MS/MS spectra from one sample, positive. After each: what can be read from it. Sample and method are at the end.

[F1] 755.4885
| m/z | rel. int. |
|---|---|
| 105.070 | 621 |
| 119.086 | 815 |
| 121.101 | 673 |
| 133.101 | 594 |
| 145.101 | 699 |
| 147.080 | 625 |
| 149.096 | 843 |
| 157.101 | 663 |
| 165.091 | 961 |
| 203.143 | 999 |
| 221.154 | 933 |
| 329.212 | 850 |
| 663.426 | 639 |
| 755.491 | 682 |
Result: Ranked ion formulas (unconfirmed): C48H67O7+ (96% of fragment height). The first would be C48H66O7 as [M+H]+. Assuming C48H67O7+: main product ions: 663.426 C41H59O7+, 329.212 C21H29O3+, 221.154 C14H21O2+, 203.143 C14H19O+, 165.091 C10H13O2+, 157.101 C12H13+, 149.096 C10H13O+, 147.080 C10H11O+, 145.101 C11H13+, 133.101 C10H13+, 121.101 C9H13+, 119.086 C9H11+, 105.070 C8H9+. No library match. Elutes at 10.4 min.

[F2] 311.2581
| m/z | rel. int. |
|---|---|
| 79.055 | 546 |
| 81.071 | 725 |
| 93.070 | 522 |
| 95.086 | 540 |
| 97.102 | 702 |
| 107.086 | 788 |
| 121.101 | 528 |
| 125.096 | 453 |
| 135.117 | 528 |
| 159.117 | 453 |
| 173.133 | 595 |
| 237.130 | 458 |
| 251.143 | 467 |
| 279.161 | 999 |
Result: Ion formula C19H35O3+; adduct and structure open. Possibly formed in the source. Estimated probability 0.97. Elutes at 9.9 min.
Peak formulas, by exact mass: 159.117 C12H15+ | 135.117 C10H15+ | 125.096 C8H13O+ | 121.101 C9H13+ | 107.086 C8H11+ | 97.102 C7H13+ | 95.086 C7H11+ | 93.070 C7H9+ | 81.071 C6H9+ | 79.055 C6H7+

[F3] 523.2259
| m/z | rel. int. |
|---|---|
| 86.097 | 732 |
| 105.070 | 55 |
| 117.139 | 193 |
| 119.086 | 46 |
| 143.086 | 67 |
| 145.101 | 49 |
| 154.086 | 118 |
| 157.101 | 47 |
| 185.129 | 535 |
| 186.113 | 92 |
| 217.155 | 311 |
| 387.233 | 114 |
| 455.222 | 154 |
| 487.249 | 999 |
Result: By mass alone: 154.086 C8H12NO2+, 143.086 C11H11+, 117.139 C6H17N2+, 105.070 C8H9+, 86.097 C5H12N+. No formula scored well. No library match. Elutes at 9.6 min.

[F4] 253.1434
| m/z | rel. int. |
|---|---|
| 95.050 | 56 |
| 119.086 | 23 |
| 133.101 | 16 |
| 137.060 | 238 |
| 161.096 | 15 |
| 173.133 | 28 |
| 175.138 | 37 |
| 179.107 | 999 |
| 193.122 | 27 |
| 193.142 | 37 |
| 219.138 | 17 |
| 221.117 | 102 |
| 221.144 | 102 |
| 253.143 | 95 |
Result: C14H21O4+; most likely C14H20O4 as [M+H]+. No structure assigned. Estimated probability 0.89. Elutes at 9.6 min.
Peak formulas, by exact mass: 253.143 C14H21O4+ precursor | 221.117 C13H17O3+ | 179.107 C11H15O2+ | 137.060 C8H9O2+ | 95.050 C6H7O+

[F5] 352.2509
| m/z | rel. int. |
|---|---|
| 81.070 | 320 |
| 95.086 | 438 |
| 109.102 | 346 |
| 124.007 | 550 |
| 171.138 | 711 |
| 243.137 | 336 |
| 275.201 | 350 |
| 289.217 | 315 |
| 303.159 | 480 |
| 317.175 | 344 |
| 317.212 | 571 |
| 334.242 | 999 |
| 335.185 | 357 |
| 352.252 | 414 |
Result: Best ion formula, uncertain: C17H38NO4S+. This spectrum alone may not be enough to confirm it. Estimated probability 0.52. Elutes at 9.8 min.
Peak formulas, by exact mass: 352.252 C17H38NO4S+ precursor | 334.242 C17H36NO3S+ | 171.138 C10H19O2+ | 124.007 C2H6NO3S+ | 109.102 C8H13+ | 95.086 C7H11+ | 81.070 C6H9+

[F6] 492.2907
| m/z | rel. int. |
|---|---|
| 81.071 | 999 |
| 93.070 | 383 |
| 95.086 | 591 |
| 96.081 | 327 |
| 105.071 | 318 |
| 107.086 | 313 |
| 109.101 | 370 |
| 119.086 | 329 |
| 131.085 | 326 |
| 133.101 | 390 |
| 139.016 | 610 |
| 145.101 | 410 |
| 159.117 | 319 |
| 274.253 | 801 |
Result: By mass alone: 159.117 C12H15+, 145.101 C11H13+, 133.101 C10H13+, 119.086 C9H11+, 109.101 C8H13+, 107.086 C8H11+, 105.071 C8H9+, 96.081 C6H10N+, 95.086 C7H11+, 93.070 C7H9+, 81.071 C6H9+. Ranked ion formulas (unconfirmed): C24H47NO5PS+ (87% of fragment height). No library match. Elutes at 8.8 min.

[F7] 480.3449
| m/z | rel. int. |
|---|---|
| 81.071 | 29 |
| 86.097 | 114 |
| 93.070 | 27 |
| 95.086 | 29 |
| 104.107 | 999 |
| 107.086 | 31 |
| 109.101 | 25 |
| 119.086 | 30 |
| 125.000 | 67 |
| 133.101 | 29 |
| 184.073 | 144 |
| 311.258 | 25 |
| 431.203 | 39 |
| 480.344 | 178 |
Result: Likely the lipid LPC O-16:1 (C24H50NO6P, [M+H]+). Estimated probability 0.76. Elutes at 10.0 min.
Peak formulas, by exact mass: 480.344 C24H51NO6P+ precursor | 184.073 C5H15NO4P+ | 125.000 C2H6O4P+ | 104.107 C5H14NO+ | 86.097 C5H12N+

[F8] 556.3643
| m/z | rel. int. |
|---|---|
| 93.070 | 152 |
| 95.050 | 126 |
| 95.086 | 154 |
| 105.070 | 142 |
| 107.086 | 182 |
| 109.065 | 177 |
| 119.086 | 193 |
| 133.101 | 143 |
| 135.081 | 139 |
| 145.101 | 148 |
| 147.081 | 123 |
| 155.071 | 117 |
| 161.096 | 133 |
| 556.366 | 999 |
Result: Best ion formula, uncertain: C33H50NO6+. A better scan would help confirm this. Estimated probability 0.71. Elutes at 9.7 min.
Peak formulas, by exact mass: 556.366 C33H50NO6+ precursor | 161.096 C11H13O+ | 155.071 C8H11O3+ | 147.081 C10H11O+ | 145.101 C11H13+ | 135.081 C9H11O+ | 133.101 C10H13+ | 119.086 C9H11+ | 109.065 C7H9O+ | 107.086 C8H11+ | 105.070 C8H9+ | 95.086 C7H11+ | 95.050 C6H7O+ | 93.070 C7H9+

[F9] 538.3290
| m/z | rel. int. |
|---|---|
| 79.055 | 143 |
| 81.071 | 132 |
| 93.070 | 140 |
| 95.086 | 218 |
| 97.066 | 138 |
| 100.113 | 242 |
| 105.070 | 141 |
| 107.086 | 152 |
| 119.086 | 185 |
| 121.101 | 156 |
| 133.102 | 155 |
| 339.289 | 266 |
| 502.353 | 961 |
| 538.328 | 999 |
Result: By mass alone: 133.102 C10H13+, 121.101 C9H13+, 119.086 C9H11+, 107.086 C8H11+, 105.070 C8H9+, 100.113 C6H14N+, 97.066 C6H9O+, 95.086 C7H11+, 93.070 C7H9+, 81.071 C6H9+, 79.055 C6H7+. No formula scored well. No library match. Elutes at 10.2 min.

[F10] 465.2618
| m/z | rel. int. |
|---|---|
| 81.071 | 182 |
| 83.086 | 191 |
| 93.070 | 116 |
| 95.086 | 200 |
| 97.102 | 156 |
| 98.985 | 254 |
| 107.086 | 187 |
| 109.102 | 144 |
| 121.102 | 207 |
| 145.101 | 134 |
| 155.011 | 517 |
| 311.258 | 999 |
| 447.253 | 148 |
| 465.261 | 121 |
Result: Best ion formula, uncertain: C22H42O8P+. Estimated probability 0.81. Elutes at 10.6 min.
Peak formulas, by exact mass: 465.261 C22H42O8P+ precursor | 447.253 C22H40O7P+ | 311.258 C19H35O3+ | 155.011 C3H8O5P+ | 145.101 C11H13+ | 121.102 C9H13+ | 109.102 C8H13+ | 107.086 C8H11+ | 98.985 H4O4P+ | 97.102 C7H13+ | 95.086 C7H11+ | 93.070 C7H9+ | 83.086 C6H11+ | 81.071 C6H9+

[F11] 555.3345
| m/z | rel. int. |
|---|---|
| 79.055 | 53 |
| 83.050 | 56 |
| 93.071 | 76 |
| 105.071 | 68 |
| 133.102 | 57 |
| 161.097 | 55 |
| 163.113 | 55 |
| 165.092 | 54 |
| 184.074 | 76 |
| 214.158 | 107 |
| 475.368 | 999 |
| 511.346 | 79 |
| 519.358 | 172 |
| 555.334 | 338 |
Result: Neutral losses: HPO3 to 475.368. By mass alone: 163.113 C11H15O+, 133.102 C10H13+, 105.071 C8H9+, 93.071 C7H9+, 83.050 C5H7O+, 79.055 C6H7+. No formula scored well. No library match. Elutes at 9.0 min.

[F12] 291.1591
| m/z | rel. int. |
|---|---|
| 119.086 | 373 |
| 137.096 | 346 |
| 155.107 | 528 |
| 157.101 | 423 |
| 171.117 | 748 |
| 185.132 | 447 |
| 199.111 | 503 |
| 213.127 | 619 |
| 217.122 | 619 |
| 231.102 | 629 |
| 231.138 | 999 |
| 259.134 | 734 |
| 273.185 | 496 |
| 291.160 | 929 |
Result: Ion formula C17H23O4+; adduct and structure open. Estimated probability 1.00. Elutes at 9.4 min.
Peak formulas, by exact mass: 291.160 C17H23O4+ precursor | 259.134 C16H19O3+ | 231.102 C14H15O3+ | 217.122 C14H17O2+ | 213.127 C15H17O+ | 199.111 C14H15O+ | 185.132 C14H17+ | 171.117 C13H15+ | 157.101 C12H13+ | 155.107 C9H15O2+ | 137.096 C9H13O+ | 119.086 C9H11+

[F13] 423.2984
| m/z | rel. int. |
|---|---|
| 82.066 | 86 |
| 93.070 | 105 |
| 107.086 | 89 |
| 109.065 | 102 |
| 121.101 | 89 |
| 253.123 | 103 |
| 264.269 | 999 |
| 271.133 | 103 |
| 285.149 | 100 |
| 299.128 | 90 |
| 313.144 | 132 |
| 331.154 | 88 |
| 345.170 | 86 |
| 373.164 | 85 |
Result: Likely Sphingosyl PE (d18:1), CCCCCCCCCCCCCC=CC(O)C(N)COP(=O)(O)OCCN or a close isomer (C20H43N2O5P, [M+H]+). Estimated probability 0.83. Elutes at 9.1 min.
Chance of each structure for C20H43N2O5P [M+H]+: Sphingosyl PE (d18:1), CCCCCCCCCCCCCC=CC(O)C(N)COP(=O)(O)OCCN 0.83 | not listed 0.17
Peak formulas, by exact mass: 264.269 C18H34N+ | 121.101 C9H13+ | 109.065 C7H9O+ | 107.086 C8H11+ | 93.070 C7H9+ | 82.066 C5H8N+

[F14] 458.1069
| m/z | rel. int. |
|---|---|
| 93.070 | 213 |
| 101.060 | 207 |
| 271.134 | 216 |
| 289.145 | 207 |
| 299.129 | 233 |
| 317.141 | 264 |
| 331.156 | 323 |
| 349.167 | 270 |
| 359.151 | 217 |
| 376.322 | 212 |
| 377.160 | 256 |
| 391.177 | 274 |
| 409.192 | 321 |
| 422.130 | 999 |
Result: By mass alone: 101.060 C5H9O2+, 93.070 C7H9+. No formula scored well. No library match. Elutes at 9.1 min.

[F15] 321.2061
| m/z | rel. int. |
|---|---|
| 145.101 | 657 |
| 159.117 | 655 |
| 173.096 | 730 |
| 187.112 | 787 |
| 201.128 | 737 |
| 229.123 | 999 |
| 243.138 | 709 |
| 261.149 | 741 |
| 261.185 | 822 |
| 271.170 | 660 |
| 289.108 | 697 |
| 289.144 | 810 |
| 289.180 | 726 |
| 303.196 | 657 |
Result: Ion formula C19H29O4+; adduct and structure open. Estimated probability 1.00. Elutes at 9.6 min.
Peak formulas, by exact mass: 303.196 C19H27O3+ | 289.180 C18H25O3+ | 271.170 C18H23O2+ | 261.185 C17H25O2+ | 261.149 C16H21O3+ | 243.138 C16H19O2+ | 201.128 C14H17O+ | 187.112 C13H15O+ | 173.096 C12H13O+ | 159.117 C12H15+ | 145.101 C11H13+

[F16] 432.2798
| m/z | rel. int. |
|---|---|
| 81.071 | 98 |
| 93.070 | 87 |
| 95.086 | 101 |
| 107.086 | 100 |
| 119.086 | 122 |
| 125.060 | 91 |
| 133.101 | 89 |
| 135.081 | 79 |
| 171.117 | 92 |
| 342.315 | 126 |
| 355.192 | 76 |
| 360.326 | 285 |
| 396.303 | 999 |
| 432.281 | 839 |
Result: By mass alone: 135.081 C9H11O+, 133.101 C10H13+, 125.060 C7H9O2+, 119.086 C9H11+, 107.086 C8H11+, 95.086 C7H11+, 93.070 C7H9+, 81.071 C6H9+. No formula scored well. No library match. Elutes at 9.9 min.

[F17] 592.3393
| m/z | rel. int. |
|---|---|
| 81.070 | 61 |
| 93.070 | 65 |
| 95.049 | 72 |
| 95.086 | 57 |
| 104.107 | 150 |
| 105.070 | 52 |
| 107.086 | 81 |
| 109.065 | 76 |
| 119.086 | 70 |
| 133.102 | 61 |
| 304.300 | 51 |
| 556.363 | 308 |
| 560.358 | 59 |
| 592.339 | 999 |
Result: Neutral losses: HCl to 556.363. By mass alone: 133.102 C10H13+, 119.086 C9H11+, 109.065 C7H9O+, 107.086 C8H11+, 105.070 C8H9+, 104.107 C5H14NO+, 95.086 C7H11+, 95.049 C6H7O+, 93.070 C7H9+, 81.070 C6H9+. No formula scored well. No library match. Elutes at 9.8 min.

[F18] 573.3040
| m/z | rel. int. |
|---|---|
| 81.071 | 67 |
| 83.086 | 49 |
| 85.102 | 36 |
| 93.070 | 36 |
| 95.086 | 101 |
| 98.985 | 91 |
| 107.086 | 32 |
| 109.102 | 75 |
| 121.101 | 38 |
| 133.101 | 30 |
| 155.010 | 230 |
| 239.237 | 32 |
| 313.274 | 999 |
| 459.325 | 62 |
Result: Tentatively the lipid LPI 16:0 (C25H49O12P, [M+H]+). A better scan would help confirm this. Estimated probability 0.65. Elutes at 10.2 min.
Peak formulas, by exact mass: 313.274 C19H37O3+ | 155.010 C3H8O5P+ | 109.102 C8H13+ | 98.985 H4O4P+ | 95.086 C7H11+ | 83.086 C6H11+ | 81.071 C6H9+

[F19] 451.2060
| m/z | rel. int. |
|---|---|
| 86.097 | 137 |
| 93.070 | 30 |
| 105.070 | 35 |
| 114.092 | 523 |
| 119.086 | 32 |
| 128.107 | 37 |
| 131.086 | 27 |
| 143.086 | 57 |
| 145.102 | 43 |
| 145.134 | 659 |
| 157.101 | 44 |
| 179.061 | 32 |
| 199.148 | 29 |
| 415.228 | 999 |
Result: By mass alone: 143.086 C11H11+, 114.092 C6H12NO+, 86.097 C5H12N+. No formula scored well. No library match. Elutes at 9.3 min.

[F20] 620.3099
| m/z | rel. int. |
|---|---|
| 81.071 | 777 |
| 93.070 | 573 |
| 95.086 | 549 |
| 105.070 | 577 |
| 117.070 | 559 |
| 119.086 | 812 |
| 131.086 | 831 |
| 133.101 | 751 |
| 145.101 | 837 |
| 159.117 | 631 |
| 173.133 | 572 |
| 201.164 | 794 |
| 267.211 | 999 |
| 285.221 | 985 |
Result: By mass alone: 173.133 C13H17+, 159.117 C12H15+, 145.101 C11H13+, 133.101 C10H13+, 131.086 C10H11+, 119.086 C9H11+, 117.070 C9H9+, 105.070 C8H9+, 95.086 C7H11+, 93.070 C7H9+, 81.071 C6H9+. No formula scored well. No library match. Elutes at 9.9 min.

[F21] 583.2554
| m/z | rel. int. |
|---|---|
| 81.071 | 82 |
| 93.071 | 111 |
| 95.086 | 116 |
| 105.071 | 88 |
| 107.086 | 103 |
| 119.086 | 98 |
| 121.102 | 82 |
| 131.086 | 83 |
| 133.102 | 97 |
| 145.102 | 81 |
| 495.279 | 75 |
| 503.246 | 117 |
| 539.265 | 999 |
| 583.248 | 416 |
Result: By mass alone: 145.102 C11H13+, 133.102 C10H13+, 131.086 C10H11+, 121.102 C9H13+, 119.086 C9H11+, 107.086 C8H11+, 105.071 C8H9+, 95.086 C7H11+, 93.071 C7H9+, 81.071 C6H9+. Ranked ion formulas (unconfirmed): C32H39O10+ (92% of fragment height). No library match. Elutes at 10.5 min.

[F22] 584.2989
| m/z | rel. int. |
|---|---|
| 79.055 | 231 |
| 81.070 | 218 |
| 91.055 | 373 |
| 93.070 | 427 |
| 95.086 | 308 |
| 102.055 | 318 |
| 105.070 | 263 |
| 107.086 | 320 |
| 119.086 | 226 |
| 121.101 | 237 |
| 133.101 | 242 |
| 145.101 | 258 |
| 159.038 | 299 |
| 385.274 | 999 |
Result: Best ion formula, uncertain: C29H47NO9P+. Estimated probability 0.82. Elutes at 9.9 min.
Peak formulas, by exact mass: 145.101 C11H13+ | 133.101 C10H13+ | 121.101 C9H13+ | 119.086 C9H11+ | 107.086 C8H11+ | 105.070 C8H9+ | 102.055 C4H8NO2+ | 95.086 C7H11+ | 93.070 C7H9+ | 91.055 C7H7+ | 81.070 C6H9+ | 79.055 C6H7+

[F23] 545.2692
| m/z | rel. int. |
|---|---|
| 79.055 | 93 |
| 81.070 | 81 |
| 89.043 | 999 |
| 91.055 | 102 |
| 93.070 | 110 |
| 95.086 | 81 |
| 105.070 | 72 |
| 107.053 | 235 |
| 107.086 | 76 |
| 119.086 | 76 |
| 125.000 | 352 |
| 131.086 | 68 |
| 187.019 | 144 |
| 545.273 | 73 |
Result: By mass alone: 131.086 C10H11+, 119.086 C9H11+, 107.086 C8H11+, 105.070 C8H9+, 95.086 C7H11+, 93.070 C7H9+, 91.055 C7H7+, 81.070 C6H9+, 79.055 C6H7+. Ranked ion formulas (unconfirmed): C27H46O7PS+ (97% of fragment height). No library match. Elutes at 9.8 min.

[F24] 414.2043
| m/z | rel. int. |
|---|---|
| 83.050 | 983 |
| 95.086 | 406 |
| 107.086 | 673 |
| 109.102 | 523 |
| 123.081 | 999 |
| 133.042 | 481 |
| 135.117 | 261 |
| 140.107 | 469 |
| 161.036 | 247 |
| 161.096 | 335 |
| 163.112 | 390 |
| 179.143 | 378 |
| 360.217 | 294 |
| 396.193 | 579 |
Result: Best ion formula, uncertain: C21H33ClNO5+. Estimated probability 0.52. Elutes at 10.2 min.
Peak formulas, by exact mass: 360.217 C21H30NO4+ | 179.143 C12H19O+ | 163.112 C11H15O+ | 161.096 C11H13O+ | 161.036 C7H10ClO2+ | 140.107 C8H14NO+ | 135.117 C10H15+ | 133.042 C6H10ClO+ | 123.081 C8H11O+ | 109.102 C8H13+ | 107.086 C8H11+ | 95.086 C7H11+ | 83.050 C5H7O+

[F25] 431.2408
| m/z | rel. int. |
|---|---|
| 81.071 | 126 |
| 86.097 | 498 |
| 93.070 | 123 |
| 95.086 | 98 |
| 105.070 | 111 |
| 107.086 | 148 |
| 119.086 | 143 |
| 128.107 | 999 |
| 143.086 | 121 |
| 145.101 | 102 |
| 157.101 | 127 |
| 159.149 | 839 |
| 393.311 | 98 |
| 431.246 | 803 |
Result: By mass alone: 157.101 C12H13+, 145.101 C11H13+, 143.086 C11H11+, 128.107 C7H14NO+, 119.086 C9H11+, 107.086 C8H11+, 105.070 C8H9+, 95.086 C7H11+, 93.070 C7H9+, 86.097 C5H12N+, 81.071 C6H9+. No formula scored well. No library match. Elutes at 9.5 min.

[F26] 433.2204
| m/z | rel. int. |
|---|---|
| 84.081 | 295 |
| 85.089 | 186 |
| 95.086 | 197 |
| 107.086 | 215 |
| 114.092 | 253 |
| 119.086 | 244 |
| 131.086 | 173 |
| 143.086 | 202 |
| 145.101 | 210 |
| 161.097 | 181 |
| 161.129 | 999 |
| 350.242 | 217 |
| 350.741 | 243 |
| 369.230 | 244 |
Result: By mass alone: 145.101 C11H13+, 143.086 C11H11+, 131.086 C10H11+, 119.086 C9H11+, 114.092 C6H12NO+, 107.086 C8H11+, 95.086 C7H11+, 84.081 C5H10N+. No formula scored well. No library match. Elutes at 9.3 min.

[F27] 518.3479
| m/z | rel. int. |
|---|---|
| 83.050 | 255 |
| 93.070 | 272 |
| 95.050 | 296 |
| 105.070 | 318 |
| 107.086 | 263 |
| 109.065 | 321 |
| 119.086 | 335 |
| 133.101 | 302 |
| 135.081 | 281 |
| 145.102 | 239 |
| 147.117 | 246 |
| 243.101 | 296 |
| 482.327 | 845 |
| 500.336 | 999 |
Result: Neutral losses: 2 H2O to 482.327. By mass alone: 147.117 C11H15+, 145.102 C11H13+, 135.081 C9H11O+, 133.101 C10H13+, 119.086 C9H11+, 109.065 C7H9O+, 107.086 C8H11+, 105.070 C8H9+, 95.050 C6H7O+, 93.070 C7H9+, 83.050 C5H7O+. No formula scored well. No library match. Elutes at 9.0 min.

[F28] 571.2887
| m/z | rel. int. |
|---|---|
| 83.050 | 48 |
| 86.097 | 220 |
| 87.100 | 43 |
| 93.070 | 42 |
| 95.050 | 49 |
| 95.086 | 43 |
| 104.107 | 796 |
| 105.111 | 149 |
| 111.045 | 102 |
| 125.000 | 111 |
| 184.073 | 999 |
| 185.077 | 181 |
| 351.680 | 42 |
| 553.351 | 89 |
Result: By mass alone: 111.045 C6H7O2+, 104.107 C5H14NO+, 86.097 C5H12N+. No formula scored well. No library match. Elutes at 10.1 min.

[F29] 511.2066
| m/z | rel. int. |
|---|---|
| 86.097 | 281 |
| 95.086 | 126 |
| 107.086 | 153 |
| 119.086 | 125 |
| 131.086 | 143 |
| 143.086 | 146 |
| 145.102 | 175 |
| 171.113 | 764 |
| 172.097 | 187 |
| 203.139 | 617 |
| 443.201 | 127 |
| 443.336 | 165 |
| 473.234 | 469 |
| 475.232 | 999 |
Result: Neutral losses: HCl to 475.232. By mass alone: 145.102 C11H13+, 143.086 C11H11+, 131.086 C10H11+, 119.086 C9H11+, 107.086 C8H11+, 95.086 C7H11+, 86.097 C5H12N+. No formula scored well. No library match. Elutes at 9.5 min.

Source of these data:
Source given for the study: environmental samples
Acquired on: Q Exactive
Preparation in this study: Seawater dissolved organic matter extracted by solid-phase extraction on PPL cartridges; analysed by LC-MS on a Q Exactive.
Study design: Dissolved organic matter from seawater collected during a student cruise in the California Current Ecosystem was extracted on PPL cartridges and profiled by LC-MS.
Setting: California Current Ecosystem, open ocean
Extract: solid-phase extraction, PPL cartridge
Material: seawater dissolved organic matter
Data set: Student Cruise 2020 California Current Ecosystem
Keywords: DOM, Ocean, CCE
Accession: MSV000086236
